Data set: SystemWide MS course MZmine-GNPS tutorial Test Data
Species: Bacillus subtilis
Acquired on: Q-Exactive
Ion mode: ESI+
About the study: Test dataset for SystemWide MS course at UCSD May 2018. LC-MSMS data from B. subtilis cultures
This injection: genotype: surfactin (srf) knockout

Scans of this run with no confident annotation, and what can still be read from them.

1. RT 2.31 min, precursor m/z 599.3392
strong (>30%): 599.3383 [C27H47N6O9+ precursor] 226.1188 [C10H16N3O3+] 101.0710 [C4H9N2O+] 197.1286 [C10H17N2O2+] 162.0762 [C6H12NO4+] 500.2719 [C22H38N5O8+ loss of C5H9NO]
medium (5-30%): 169.1337 [C9H17N2O+] 115.0866 [C5H11N2O+] 325.1866 84.0445 [C4H6NO+] 339.2027 438.2710 198.1237 [C9H16N3O2+] 144.0656 [C6H10NO3+]
Call: C27H47N6O9+; most likely C27H46N6O9 as [M+H]+. No structure assigned.

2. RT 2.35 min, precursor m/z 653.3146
strong (>30%): 455.2502 324.1553 [C15H22N3O5+] 227.1028 [C10H15N2O4+] 195.1127 [C10H15N2O2+]
medium (5-30%): 296.1234 [C13H18N3O5+] 358.1980 [C16H28N3O6+] 199.1078 [C9H15N2O3+] 296.1601 [C14H22N3O4+] 243.1337 [C11H19N2O4+] 278.1132 [C13H16N3O4+] 86.0965 [C5H12N+] 342.1669 [C15H24N3O6+] 522.2200 [C23H32N5O9+ loss of C6H13NO2] 126.0553 [C6H8NO2+]
Call: C29H45N6O11+; most likely C29H44N6O11 as [M+H]+. No structure assigned.

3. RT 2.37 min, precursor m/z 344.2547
strong (>30%): 86.0966 [C5H12N+] 185.1651 [C10H21N2O+ loss of C7H13NO3] 213.1600 [C11H21N2O2+ loss of C6H13NO2]
medium (5-30%): 199.1080 [C9H15N2O3+ loss of C8H19NO] 227.1029 245.1861 [C12H25N2O3+ loss of C5H9NO] 229.1177 [C10H17N2O4+ loss of C7H17N] 132.1018 [C6H14NO2+] 183.1130 [C9H15N2O2+ loss of C8H19NO2] 247.1109
weak (<5%): 201.1243 [C9H17N2O3+ loss of C8H17NO] 227.1389 [C11H19N2O3+ loss of C6H15NO]
Call: [M+H]+ of C17H33N3O4; a weak lead is Val-Leu-Ile, CCC(C)C(NC(=O)C(CC(C)C)NC(=O)C(N)C(C)C)C(=O)O or something close to it. Class: Polypeptides.

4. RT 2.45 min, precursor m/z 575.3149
strong (>30%): 575.3168 [C26H44N6NaO7+ precursor] 462.2326 [C20H33N5NaO6+ loss of C6H11NO]
medium (5-30%): 365.1798 [C15H26N4NaO5+] 259.1287 445.2060 [C20H30N4NaO6+ loss of C6H14N2O] 260.1320 [C7H19N5NaO4+] 558.2905 [C26H41N5NaO7+ loss of NH3] 235.1054 [C10H16N2NaO3+]
weak (<5%): 348.1900 [C16H27N3NaO4+] 222.1215 [C9H17N3NaO2+] 268.1265 [C10H19N3NaO4+] 141.1022 [C7H13N2O+] 169.0973 [C8H13N2O2+] 120.0808 [C8H10N+]
Call: [M+Na]+ of C26H44N6O7; a weak lead is CCC(C)C(NC(=O)C(N)CC(N)=O)C(=O)N1CCCC1C(=O)N1CCCC1C(=O)NC(CC(C)C)C(=O)O or something close to it. Class: Polypeptides.
Candidates for C26H44N6O7 [M+Na]+, with the chance of each: CCC(C)C(NC(=O)C(N)CC(N)=O)C(=O)N1CCCC1C(=O)N1CCCC1C(=O)NC(CC(C)C)C(=O)O: 0.43; CCC(C)C(NC(=O)C1CCCN1C(=O)C1CCCN1C(=O)C(NC(=O)C(N)CC(N)=O)C(C)CC)C(=O)O (in silico): 0.03; not listed: 0.54

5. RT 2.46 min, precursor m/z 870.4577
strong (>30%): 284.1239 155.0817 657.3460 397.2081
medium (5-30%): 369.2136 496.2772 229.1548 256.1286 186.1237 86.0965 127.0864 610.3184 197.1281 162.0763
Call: Low-mass fragments fit 162.0763 C6H12NO4+, 155.0817 C7H11N2O2+, 127.0864 C6H11N2O+, 86.0965 C5H12N+.

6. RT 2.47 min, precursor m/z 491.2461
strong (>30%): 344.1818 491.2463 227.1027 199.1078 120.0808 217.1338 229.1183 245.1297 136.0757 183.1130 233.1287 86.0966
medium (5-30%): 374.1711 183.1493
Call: Low-mass fragments fit 136.0757 C8H10NO+, 120.0808 C8H10N+, 86.0966 C5H12N+.

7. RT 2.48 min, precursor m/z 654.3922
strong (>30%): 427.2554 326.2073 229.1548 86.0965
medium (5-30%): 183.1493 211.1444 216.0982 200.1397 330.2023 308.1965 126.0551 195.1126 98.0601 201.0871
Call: Low-mass fragments fit 126.0551 C6H8NO2+, 98.0601 C5H8NO+, 86.0965 C5H12N+.

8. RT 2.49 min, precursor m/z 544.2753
strong (>30%): 341.1824 [C15H25N4O5+] 244.1292 [C10H18N3O4+] 86.0965 [C5H12N+] 229.1551 [C11H21N2O3+]
medium (5-30%): 147.0766 [C5H11N2O3+] 245.1131 [C10H17N2O5+] 129.1026 [C6H13N2O+] 130.0501 [C5H8NO3+] 126.0552 [C6H8NO2+] 227.1033 [C10H15N2O4+] 195.1129 [C10H15N2O2+] 120.0806 [C8H10N+]
weak (<5%): 84.0809 [C5H10N+] 199.1800 [C11H23N2O+]
Call: Ion formula probably C27H38N5O7+.

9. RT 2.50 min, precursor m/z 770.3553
strong (>30%): 230.1138 [C9H16N3O4+] 86.0966 [C5H12N+]
medium (5-30%): 442.1822 329.0979 [C13H17N2O8+] 102.0550 [C4H8NO2+] 213.0874 133.0609 [C4H9N2O3+] 414.1883
weak (<5%): 311.0872 [C13H15N2O7+] 329.1790
Call: C33H52N7O14+; most likely C33H51N7O14 as [M+H]+. No structure assigned. Class: Carboxylic acids and derivatives.

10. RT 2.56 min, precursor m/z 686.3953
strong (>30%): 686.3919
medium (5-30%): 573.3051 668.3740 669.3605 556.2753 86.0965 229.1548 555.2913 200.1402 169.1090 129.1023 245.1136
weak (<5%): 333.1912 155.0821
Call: Low-mass fragments fit 155.0821 C7H11N2O2+, 129.1023 C6H13N2O+, 86.0965 C5H12N+.

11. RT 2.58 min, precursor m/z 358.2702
strong (>30%): 86.0966 [C5H12N+] 199.1806 [C11H23N2O+ loss of C7H13NO3]
medium (5-30%): 227.1757 [C12H23N2O2+ loss of C6H13NO2] 245.1862 [C12H25N2O3+ loss of C6H11NO]
Call: C18H36N3O4+; most likely C18H35N3O4 as [M+H]+. No structure assigned.
Candidates for C18H35N3O4 [M+H]+, with the chance of each: Leu-leu-leu, CC(C)CC(N)C(=O)NC(CC(C)C)C(=O)NC(CC(C)C)C(=O)O: 0.15; Ile-Ile-Ile, CCC(C)C(N)C(=O)NC(C(=O)NC(C(=O)O)C(C)CC)C(C)CC: 0.04; not listed: 0.81

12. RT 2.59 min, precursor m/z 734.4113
strong (>30%): 413.2398
medium (5-30%): 86.0966 [C5H12N+] 296.1600 [C14H22N3O4+] 316.1865 [C14H26N3O5+] 278.1492 [C14H20N3O3+] 199.1078 [C9H15N2O3+] 268.1659 [C13H22N3O3+] 171.1129 [C8H15N2O2+] 391.2341 395.2286 219.1344 314.1704 [C14H24N3O5+] 419.2290 126.0551 [C6H8NO2+]
Call: Ion formula probably C35H56N7O10+.

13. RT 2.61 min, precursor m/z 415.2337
strong (>30%): 302.1494 [C16H20N3O3+ loss of C6H11NO] 86.0965 [C5H12N+]
medium (5-30%): 415.2346 [C22H31N4O4+ precursor] 199.1805 [C11H23N2O+] 188.0706 [C11H10NO2+] 205.0973 [C11H13N2O2+] 183.1492 [C10H19N2O+] 211.1443 [C11H19N2O2+] 227.1756 [C12H23N2O2+ loss of C10H8N2O2]
Call: [M+H]+ of C22H30N4O4; a weak lead is CC(C)CC(N)C(=O)N1CCCC1C(=O)NC(Cc1c[nH]c2ccccc12)C(=O)O or something close to it. Class: Carboxylic acids and derivatives.
Candidates for C22H30N4O4 [M+H]+, with the chance of each: CC(C)CC(N)C(=O)N1CCCC1C(=O)NC(Cc1c[nH]c2ccccc12)C(=O)O: 0.25; CCC(C)C(N)C(=O)N1CCCC1C(=O)NC(Cc1c[nH]c2ccccc12)C(=O)O: 0.18; not listed: 0.57

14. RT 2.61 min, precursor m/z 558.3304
strong (>30%): 360.1921 [C19H26N3O4+ loss of C10H18N2O2] 263.1388 [C14H19N2O3+]
medium (5-30%): 86.0965 [C5H12N+] 185.1285 [C9H17N2O2+] 126.0550 [C6H8NO2+] 298.2119 [C15H28N3O3+] 98.0601 [C5H8NO+] 171.1494 [C9H19N2O+] 195.1127 [C10H15N2O2+]
weak (<5%): 162.0762 [C6H12NO4+] 261.1439 157.1337 199.1441
Call: [M+H]+ of C29H43N5O6; a weak lead is CC(C)C(N)C(=O)NC(C(=O)N1CCCC1C(=O)N1CCCC1C(=O)NC(Cc1ccccc1)C(=O)O)C(C)C or something close to it. Class: Polypeptides.
Candidates for C29H43N5O6 [M+H]+, with the chance of each: CC(C)C(N)C(=O)NC(C(=O)N1CCCC1C(=O)N1CCCC1C(=O)NC(Cc1ccccc1)C(=O)O)C(C)C: 0.65; not listed: 0.35

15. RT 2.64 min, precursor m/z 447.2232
strong (>30%): 270.1236 [C15H16N3O2+ loss of C7H15NO4] 86.0966 [C5H12N+] 157.0610 [C6H9N2O3+] 132.1019 [C6H14NO2+] 298.1184 [C16H16N3O3+ loss of C6H15NO3] 130.0653 [C9H8N+] 187.0868 [C11H11N2O+] 132.0810 [C9H10N+] 280.1076 288.1340 [C15H18N3O3+ loss of C7H13NO3] 159.0920 [C10H11N2+] 447.2217 [C22H31N4O6+ precursor]
medium (5-30%): 139.0500 [C6H7N2O2+] 84.0445 [C4H6NO+]
Call: [M+H]+ of C22H30N4O6; a weak lead is CCC(C)C(NC(=O)C(Cc1c[nH]c2ccccc12)NC(=O)C(N)CCC(=O)O)C(=O)O or something close to it. Class: Polypeptides.

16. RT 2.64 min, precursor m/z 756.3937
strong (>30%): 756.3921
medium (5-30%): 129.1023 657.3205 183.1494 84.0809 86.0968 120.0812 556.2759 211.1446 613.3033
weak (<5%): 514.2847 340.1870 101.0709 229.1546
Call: Low-mass fragments fit 129.1023 C6H13N2O+, 120.0812 C8H10N+, 101.0709 C4H9N2O+, 86.0968 C5H12N+, 84.0809 C5H10N+.

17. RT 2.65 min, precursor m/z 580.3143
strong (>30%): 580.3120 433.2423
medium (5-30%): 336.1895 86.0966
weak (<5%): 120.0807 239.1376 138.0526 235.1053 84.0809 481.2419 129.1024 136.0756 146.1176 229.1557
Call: Low-mass fragments fit 136.0756 C8H10NO+, 129.1024 C6H13N2O+, 120.0807 C8H10N+, 86.0966 C5H12N+, 84.0809 C5H10N+.

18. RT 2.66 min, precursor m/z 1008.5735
strong (>30%): 226.1190 [C10H16N3O3+] 779.4684 680.3970 339.2024 468.2467 101.0711 [C4H9N2O+] 230.1134 [C9H16N3O4+] 115.0866 [C5H11N2O+]
medium (5-30%): 567.3163 197.1284 [C10H17N2O2+] 84.0445 [C4H6NO+] 438.2699 169.1333 [C9H17N2O+] 198.1240 [C9H16N3O2+]
Call: [M+H]+ of C46H77N11O14; a weak lead is CCC(C)C(NC(=O)C(CCC(=O)O)NC(=O)C(CC(C)C)NC(=O)C(CCC(N)=O)NC(=O)C1CCCN1C(=O)C(N)C(C)C)C(=O)NC(C(=O)N1CCCC1C(=O)NC(CC(N)=O)C(=O)O)C(C)C or something close to it.
Candidates for C46H77N11O14 [M+H]+, with the chance of each: CCC(C)C(NC(=O)C(CCC(=O)O)NC(=O)C(CC(C)C)NC(=O)C(CCC(N)=O)NC(=O)C1CCCN1C(=O)C(N)C(C)C)C(=O)NC(C(=O)N1CCCC1C(=O)NC(CC(N)=O)C(=O)O)C(C)C: 0.24; not listed: 0.76

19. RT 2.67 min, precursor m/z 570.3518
strong (>30%): 358.1976 [C16H28N3O6+] 86.0966 [C5H12N+] 227.1028 [C10H15N2O4+] 199.1077 [C9H15N2O3+] 197.1287 [C10H17N2O2+] 183.1494 [C10H19N2O+] 229.1550 [C11H21N2O3+] 169.1336 [C9H17N2O+] 243.1342 [C11H19N2O4+] 211.1443 [C11H19N2O2+]
medium (5-30%): 215.1390 [C10H19N2O3+] 457.2464 328.2228 [C16H30N3O4+] 120.0807 [C8H10N+]
Call: Ion formula probably C27H48N5O8+.

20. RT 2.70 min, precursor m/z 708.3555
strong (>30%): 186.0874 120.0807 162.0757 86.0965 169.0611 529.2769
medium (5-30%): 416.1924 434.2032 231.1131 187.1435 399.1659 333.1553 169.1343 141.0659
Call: Low-mass fragments fit 169.1343 C9H17N2O+, 169.0611 C7H9N2O3+, 141.0659 C6H9N2O2+, 120.0807 C8H10N+, 86.0965 C5H12N+.

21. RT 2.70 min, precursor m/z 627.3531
strong (>30%): 229.1548 [C11H21N2O3+] 383.2291 [C18H31N4O5+] 155.0816 [C7H11N2O2+]
medium (5-30%): 286.1755 [C13H24N3O4+] 217.1338 [C13H17N2O+] 627.3530 [C32H47N6O7+ precursor] 127.0866 [C6H11N2O+] 245.1286 [C14H17N2O2+] 86.0965 [C5H12N+] 183.1490 [C10H19N2O+] 337.2228
weak (<5%): 120.0808 [C8H10N+] 270.1447 [C12H20N3O4+] 252.1339
Call: Likely Isoleucine, L-prolyl-phenylalanyl-prolylglycyl-prolyl-, CCC(C)C(NC(=O)C1CCCN1C(=O)CNC(=O)C1CCCN1C(=O)C(Cc1ccccc1)NC(=O)C1CCCN1)C(=O)O or a close isomer (C32H46N6O7, [M+H]+). Class: Polypeptides.
Candidates for C32H46N6O7 [M+H]+, with the chance of each: Isoleucine, L-prolyl-phenylalanyl-prolylglycyl-prolyl-, CCC(C)C(NC(=O)C1CCCN1C(=O)CNC(=O)C1CCCN1C(=O)C(Cc1ccccc1)NC(=O)C1CCCN1)C(=O)O: 0.72; CC(C)CC(NC(=O)C1CCCN1C(=O)CNC(=O)C1CCCN1C(=O)C(Cc1ccccc1)NC(=O)C1CCCN1)C(=O)O (in silico): 0.03; not listed: 0.25

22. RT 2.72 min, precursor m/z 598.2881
strong (>30%): 598.2887 [C25H45N5NaO8S+ precursor]
medium (5-30%): 554.2626 396.1924 510.2358 [C21H37N5NaO6S+ loss of C4H8O2] 265.1523 [C12H22N2NaO3+] 497.2409
weak (<5%): 86.0967 [C5H12N+] 453.2160 536.2499 [C23H39N5NaO6S+ loss of C2H6O2] 284.1029 240.0774 136.0758 [C8H10NO+] 183.1492 [C10H19N2O+] 225.0851 [C8H14N2NaO4+]
Call: Ion formula probably C25H45N5NaO8S+.

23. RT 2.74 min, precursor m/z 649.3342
strong (>30%): 649.3317 [C32H46N6NaO7+ precursor] 536.2484
medium (5-30%): 86.0966 [C5H12N+] 439.1934 [C18H27N6O7+] 166.0608 [C7H8N3O2+] 129.1019 [C6H13N2O+]
weak (<5%): 183.1492 [C10H19N2O+] 110.0713 [C5H8N3+] 211.1435 [C11H19N2O2+] 84.0808 [C5H10N+] 229.1544 [C11H21N2O3+] 116.0702 [C5H10NO2+] 292.1277 [C12H19N3NaO4+] 167.0640
Call: [M+Na]+ of C32H46N6O7; a weak lead is Isoleucine, L-prolyl-phenylalanyl-prolylglycyl-prolyl-, CCC(C)C(NC(=O)C1CCCN1C(=O)CNC(=O)C1CCCN1C(=O)C(Cc1ccccc1)NC(=O)C1CCCN1)C(=O)O or something close to it. Class: Polypeptides. This ion alone may not settle the call.

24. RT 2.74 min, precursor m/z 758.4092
strong (>30%): 344.1818 227.1028 [C10H15N2O4+] 199.1077 [C9H15N2O3+] 217.1337 [C13H17N2O+] 588.3032 [C29H42N5O8+ loss of C8H14N2O2]
medium (5-30%): 229.1183 [C10H17N2O4+] 245.1302 268.1653 [C13H22N3O3+] 120.0808 [C8H10N+] 326.1704 [C15H24N3O5+] 247.1287 [C10H19N2O5+] 183.1128 [C9H15N2O2+] 171.1129 [C8H15N2O2+]
weak (<5%): 387.2393
Call: C37H56N7O10+; most likely C37H55N7O10 as [M+H]+. No structure assigned. Class: Carboxylic acids and derivatives.
Candidates for C37H55N7O10 [M+H]+, with the chance of each: CC(NC(=O)C(N)C(C)C)C(=O)N1CCCC1C(=O)NC(Cc1ccccc1)C(=O)N1CCCC1C(=O)NC(CCC(=O)O)C(=O)NC(C(=O)O)C(C)C (in silico): 0.22; not listed: 0.78

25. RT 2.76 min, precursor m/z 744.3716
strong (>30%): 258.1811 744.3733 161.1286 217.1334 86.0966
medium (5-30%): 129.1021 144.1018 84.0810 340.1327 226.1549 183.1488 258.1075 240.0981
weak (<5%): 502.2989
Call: Low-mass fragments fit 161.1286 C7H17N2O2+, 144.1018 C7H14NO2+, 129.1021 C6H13N2O+, 86.0966 C5H12N+, 84.0810 C5H10N+.

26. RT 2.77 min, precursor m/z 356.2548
strong (>30%): 243.1703 [C12H23N2O3+ loss of C6H11NO] 154.1591 [C10H20N+]
medium (5-30%): 356.2545 [C18H34N3O4+ precursor] 211.1803 [C12H23N2O+ loss of C6H11NO3] 86.0965 [C5H12N+] 239.1754 [C13H23N2O2+ loss of C5H11NO2] 197.1647 [C11H21N2O+ loss of C7H13NO3] 98.0965 [C6H12N+] 183.1493 [C10H19N2O+ loss of C8H15NO3] 211.1447 [C11H19N2O2+ loss of C7H15NO2]
weak (<5%): 146.1174
Call: C18H34N3O4+; most likely C18H33N3O4 as [M+H]+. No structure assigned. Class: Carboxylic acids and derivatives.

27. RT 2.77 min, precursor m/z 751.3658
strong (>30%): 195.1492 [C11H19N2O+] 86.0965 [C5H12N+] 175.1190 [C6H15N4O2+] 351.2030 101.0710 [C4H9N2O+] 223.1444 [C12H19N2O2+] 84.0445 [C4H6NO+] 240.1707 [C12H22N3O2+] 197.1284 [C10H17N2O2+]
medium (5-30%): 489.2344 [C24H33N4O7+] 263.1392 [C14H19N2O3+] 158.0925 [C6H12N3O2+] 129.0659 [C5H9N2O2+] 169.1337 [C9H17N2O+]
Call: [M+H]+ of C38H50N6O10; a weak lead is CC(C)C(NC(=O)C1CCCN1C(=O)C(N)Cc1ccc(O)cc1)C(=O)NC(CCC(=O)O)C(=O)N1CCCC1C(=O)NC(Cc1ccccc1)C(=O)O or something close to it. Class: Carboxylic acids and derivatives. This scan alone may not settle the call.
Candidates for C38H50N6O10 [M+H]+, with the chance of each: CC(C)C(NC(=O)C1CCCN1C(=O)C(N)Cc1ccc(O)cc1)C(=O)NC(CCC(=O)O)C(=O)N1CCCC1C(=O)NC(Cc1ccccc1)C(=O)O: 0.69; not listed: 0.31

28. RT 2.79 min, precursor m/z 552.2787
strong (>30%): 552.2793 [C27H39N5NaO6+ precursor] 439.1954 [C21H28N4NaO5+ loss of C6H11NO]
medium (5-30%): 342.1426 [C16H21N3NaO4+] 296.1365
weak (<5%): 195.0740 [C7H12N2NaO3+] 324.1317 438.2114 [C21H29N5NaO4+ loss of C6H10O2] 188.0685
Call: [M+Na]+ of C27H39N5O6; a weak lead is CC(C)CC(NC(=O)C1CCCN1C(=O)C(Cc1ccccc1)NC(=O)C1CCCN1C(=O)CN)C(=O)O or something close to it. Class: Polypeptides.
Candidates for C27H39N5O6 [M+Na]+, with the chance of each: CCC(C)C(NC(=O)C1CCCN1C(=O)C(Cc1ccccc1)NC(=O)C1CCCN1C(=O)CN)C(=O)O: 0.30; CC(C)CC(NC(=O)C1CCCN1C(=O)C(Cc1ccccc1)NC(=O)C1CCCN1C(=O)CN)C(=O)O: 0.19; not listed: 0.51

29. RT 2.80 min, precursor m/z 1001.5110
strong (>30%): 183.1492 [C10H19N2O+] 337.2227 155.0814 [C7H11N2O2+] 230.1138 [C9H16N3O4+] 1001.5110 [C50H69N10O12+ precursor] 252.1340 [C12H18N3O3+]
medium (5-30%): 136.0759 [C8H10NO+] 365.2203 [C19H25N8+] 594.3242 233.1277 [C13H17N2O2+] 120.0808 [C8H10N+] 261.1230 [C14H17N2O3+] 217.1335 [C13H17N2O+] 240.1704 [C12H22N3O2+]
Call: [M+H]+ of C50H68N10O12; a weak lead is CCC(C)C(NC(=O)C1CCCN1C(=O)CNC(=O)C1CCCN1C(=O)C(Cc1ccccc1)NC(=O)C1CCCN1C(=O)C(N)Cc1ccc(O)cc1)C(=O)N1CCCC1C(=O)NC(CC(N)=O)C(=O)O or something close to it.
Candidates for C50H68N10O12 [M+H]+, with the chance of each: CCC(C)C(NC(=O)C1CCCN1C(=O)CNC(=O)C1CCCN1C(=O)C(Cc1ccccc1)NC(=O)C1CCCN1C(=O)C(N)Cc1ccc(O)cc1)C(=O)N1CCCC1C(=O)NC(CC(N)=O)C(=O)O: 0.39; not listed: 0.61
